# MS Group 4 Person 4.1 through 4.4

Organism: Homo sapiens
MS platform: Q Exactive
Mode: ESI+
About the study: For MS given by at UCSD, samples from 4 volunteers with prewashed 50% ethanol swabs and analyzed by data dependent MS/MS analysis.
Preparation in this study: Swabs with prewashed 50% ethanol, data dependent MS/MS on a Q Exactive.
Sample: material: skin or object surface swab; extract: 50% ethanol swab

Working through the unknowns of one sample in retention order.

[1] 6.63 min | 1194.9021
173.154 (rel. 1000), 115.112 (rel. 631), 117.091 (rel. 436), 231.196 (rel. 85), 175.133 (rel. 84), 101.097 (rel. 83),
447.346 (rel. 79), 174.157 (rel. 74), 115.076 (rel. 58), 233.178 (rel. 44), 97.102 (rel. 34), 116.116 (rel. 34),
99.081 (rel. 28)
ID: Fragments with one fitting formula: 173.154 C10H21O2+, 117.091 C6H13O2+, 115.112 C7H15O+, 115.076 C6H11O2+.

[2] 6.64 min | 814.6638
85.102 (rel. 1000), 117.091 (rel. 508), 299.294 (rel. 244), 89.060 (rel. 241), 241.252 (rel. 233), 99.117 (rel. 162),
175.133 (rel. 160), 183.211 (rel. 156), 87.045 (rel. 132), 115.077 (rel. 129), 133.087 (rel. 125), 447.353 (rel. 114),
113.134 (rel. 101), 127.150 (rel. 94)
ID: Tentatively CCCCCCCCCCCCCCCCCCOCCOCCOCCCCCOCCOCCOCCOCCOCCOCCOCCOCCO or a related isomer (C43H88O12, [M+NH4]+). This scan alone may not settle the call.
Assigned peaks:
  m/z 85.102 C6H13+
  m/z 99.117 C7H15+
  m/z 117.091 C6H13O2+
  m/z 175.133 C9H19O3+
  m/z 183.211 C13H27+
  m/z 241.252 C16H33O+
  m/z 299.294 C19H39O2+

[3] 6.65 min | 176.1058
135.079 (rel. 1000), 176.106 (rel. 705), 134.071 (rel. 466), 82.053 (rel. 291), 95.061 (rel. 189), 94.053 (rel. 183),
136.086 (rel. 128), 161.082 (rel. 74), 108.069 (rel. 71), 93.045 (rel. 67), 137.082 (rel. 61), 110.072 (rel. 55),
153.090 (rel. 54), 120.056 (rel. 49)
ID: Fragments with one fitting formula: 137.082 C6H9N4+, 134.071 C7H8N3+, 110.072 C5H8N3+.

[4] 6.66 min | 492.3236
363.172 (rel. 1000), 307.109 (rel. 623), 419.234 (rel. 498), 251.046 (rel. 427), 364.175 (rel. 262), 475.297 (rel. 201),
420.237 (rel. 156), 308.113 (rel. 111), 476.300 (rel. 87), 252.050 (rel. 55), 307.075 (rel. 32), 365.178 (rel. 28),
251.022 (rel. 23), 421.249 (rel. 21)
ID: Tentatively bis(2,4-ditert-butylphenyl) hydrogen phosphate, CC(C)(C)c1ccc(OP(=O)(O)Oc2ccc(C(C)(C)C)cc2C(C)(C)C)c(C(C)(C)C)c1 (C28H43O4P, [M+NH4]+). Likely class: Organic phosphoric acids and derivatives.
Assigned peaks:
  m/z 251.046 C12H12O4P+
  m/z 307.109 C16H20O4P+
  m/z 363.172 C20H28O4P+
  m/z 419.234 C24H36O4P+ loss of C4H11N
  m/z 475.297 C28H44O4P+ loss of NH3
Structure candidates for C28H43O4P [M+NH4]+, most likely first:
  bis(2,4-ditert-butylphenyl) hydrogen phosphate, CC(C)(C)c1ccc(OP(=O)(O)Oc2ccc(C(C)(C)C)cc2C(C)(C)C)c(C(C)(C)C)c1 0.64
  bis(2,6-ditert-butylphenyl) hydrogen phosphate, CC(C)(C)c1cccc(C(C)(C)C)c1OP(=O)(O)Oc1c(C(C)(C)C)cccc1C(C)(C)C 0.04
  bis(3,5-ditert-butylphenyl) hydrogen phosphate, CC(C)(C)c1cc(OP(=O)(O)Oc2cc(C(C)(C)C)cc(C(C)(C)C)c2)cc(C(C)(C)C)c1 0.03
  none of these 0.29

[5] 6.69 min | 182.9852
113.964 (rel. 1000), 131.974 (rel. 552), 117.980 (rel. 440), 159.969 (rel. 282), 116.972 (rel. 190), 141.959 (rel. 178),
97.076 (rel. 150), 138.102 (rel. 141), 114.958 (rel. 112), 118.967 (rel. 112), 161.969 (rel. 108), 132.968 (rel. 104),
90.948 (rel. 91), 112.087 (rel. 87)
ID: Reads as inorganic or metal-containing ion.

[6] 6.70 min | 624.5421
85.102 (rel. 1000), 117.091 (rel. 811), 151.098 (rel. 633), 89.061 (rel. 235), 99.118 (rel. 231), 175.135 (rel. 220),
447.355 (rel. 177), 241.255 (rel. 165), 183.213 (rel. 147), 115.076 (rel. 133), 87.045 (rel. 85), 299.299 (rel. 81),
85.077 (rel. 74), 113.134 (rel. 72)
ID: Best ion formula, uncertain: C34H74NO8+. This scan alone may not settle the call.
Assigned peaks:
  m/z 85.102 C6H13+
  m/z 87.045 C4H7O2+
  m/z 115.076 C6H11O2+
  m/z 117.091 C6H13O2+
  m/z 175.135 C12H17N+•

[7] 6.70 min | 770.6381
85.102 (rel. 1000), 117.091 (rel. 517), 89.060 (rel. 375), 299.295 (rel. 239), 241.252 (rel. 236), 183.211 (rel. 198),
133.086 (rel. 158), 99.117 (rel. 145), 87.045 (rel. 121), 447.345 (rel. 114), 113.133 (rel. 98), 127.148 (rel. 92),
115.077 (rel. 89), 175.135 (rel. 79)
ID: Best ion formula, uncertain: C41H88NO11+.
Assigned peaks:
  m/z 85.102 C6H13+
  m/z 87.045 C4H7O2+
  m/z 99.117 C7H15+
  m/z 113.133 C8H17+
  m/z 117.091 C6H13O2+
  m/z 127.148 C9H19+
  m/z 183.211 C13H27+
  m/z 241.252 C16H33O+
  m/z 299.295 C19H39O2+

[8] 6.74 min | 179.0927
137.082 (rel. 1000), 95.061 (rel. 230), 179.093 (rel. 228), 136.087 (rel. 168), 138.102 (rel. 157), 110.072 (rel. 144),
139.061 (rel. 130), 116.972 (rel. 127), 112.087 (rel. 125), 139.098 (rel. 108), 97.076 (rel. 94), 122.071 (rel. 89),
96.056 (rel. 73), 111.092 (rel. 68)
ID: Likely formula C8H10N4O ([M+H]+, ion C8H11N4O+).
Assigned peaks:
  m/z 95.061 C5H7N2+ loss of C3H4N2O
  m/z 96.056 C4H6N3+ loss of C4H5NO
  m/z 97.076 C5H9N2+ loss of C3H2N2O
  m/z 110.072 C5H8N3+ loss of C3H3NO
  m/z 111.092 C6H11N2+ loss of C2N2O
  m/z 112.087 C5H10N3+ loss of C3HNO
  m/z 122.071 C6H8N3+ loss of C2H3NO
  m/z 136.087 C7H10N3+ loss of HNCO
  m/z 137.082 C6H9N4+ loss of C2H2O
  m/z 139.061 C5H7N4O+ loss of C3H4
  m/z 179.093 C8H11N4O+ (precursor)
